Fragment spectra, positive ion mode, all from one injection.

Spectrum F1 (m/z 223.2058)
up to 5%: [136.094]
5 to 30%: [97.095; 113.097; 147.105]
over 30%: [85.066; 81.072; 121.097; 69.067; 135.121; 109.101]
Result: Peaks explained: 109.101 C8H13+, 85.066 C5H9O+. [M+H]+ of C15H26O; best candidate, uncertain: Cedrol, CC1CCC2C(C)(C)C3CC12CCC3(C)O. Some main peaks are unassigned, so the spectrum may be mixed. Retention 1466 s.

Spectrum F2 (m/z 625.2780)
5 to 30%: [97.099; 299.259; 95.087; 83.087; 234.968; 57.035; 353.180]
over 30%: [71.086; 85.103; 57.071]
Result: Low-mass fragments fit 97.099 C7H13+, 95.087 C7H11+, 83.087 C6H11+, 71.086 C5H11+, 57.071 C4H9+, 57.035 C3H5O+. Retention 1463 s.

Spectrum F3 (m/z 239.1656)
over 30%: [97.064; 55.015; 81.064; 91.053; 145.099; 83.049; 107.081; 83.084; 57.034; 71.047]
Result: Best ion formula, uncertain: C14H23O3+. A better scan would help confirm this. Retention 1480 s.
Chance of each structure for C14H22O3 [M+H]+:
  Saccharomonopyrone C, CCCCCCCc1oc(=O)c(C)c(O)c1C 13%
  VLP R, COc1cc(CCCCC(C)C)oc(=O)c1C 10%
  rumphellolide I, CC1(C)CC2C3CCC(O)C(C)(O3)C(=O)CC21 8%
  Saccharomonopyrone B, Cc1c(CCCCC(C)C)oc(=O)c(C)c1O 6%
  none of these 63%

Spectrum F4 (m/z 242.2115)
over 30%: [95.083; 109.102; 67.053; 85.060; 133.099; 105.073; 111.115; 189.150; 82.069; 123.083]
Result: Best ion formula, uncertain: C14H28NO2+. Some main peaks are unassigned, so the spectrum may be mixed. Retention 1467 s.

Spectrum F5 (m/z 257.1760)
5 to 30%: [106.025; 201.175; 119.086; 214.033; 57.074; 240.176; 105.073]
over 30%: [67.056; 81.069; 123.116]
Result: No confident match or formula. Retention 1473 s.

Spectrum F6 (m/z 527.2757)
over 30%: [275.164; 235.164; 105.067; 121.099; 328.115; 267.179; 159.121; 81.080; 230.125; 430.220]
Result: No annotation. Retention 1475 s.

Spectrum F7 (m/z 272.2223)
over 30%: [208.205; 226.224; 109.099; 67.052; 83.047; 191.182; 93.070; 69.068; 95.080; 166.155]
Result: Neutral losses: CH2O2 + H2O to 208.205. Assigned ions: 208.205 C14H26N+, 93.070 C7H9+, 83.047 C5H7O+. Composition C15H30NO3+; not identified further. Some main peaks are unassigned, so the spectrum may be mixed. Retention 1466 s.

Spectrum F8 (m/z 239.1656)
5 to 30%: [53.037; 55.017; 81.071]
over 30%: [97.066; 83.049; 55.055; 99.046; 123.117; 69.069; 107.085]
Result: Best ion formula, uncertain: C14H23O3+. A better scan would help confirm this. Retention 1478 s.
Chance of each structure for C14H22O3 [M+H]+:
  Saccharomonopyrone C, CCCCCCCc1oc(=O)c(C)c(O)c1C 13%
  VLP R, COc1cc(CCCCC(C)C)oc(=O)c1C 10%
  rumphellolide I, CC1(C)CC2C3CCC(O)C(C)(O3)C(=O)CC21 8%
  Saccharomonopyrone B, Cc1c(CCCCC(C)C)oc(=O)c(C)c1O 6%
  none of these 63%

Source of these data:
Organism or sample type: Nocardia sp.
Acquired on: 6530A Q-TOF LC/MS
Latitude and longitude as deposited: 26.59 N, 102.03 W
Strain: CC227C
Study: Mexican Actinobacterial Isolates
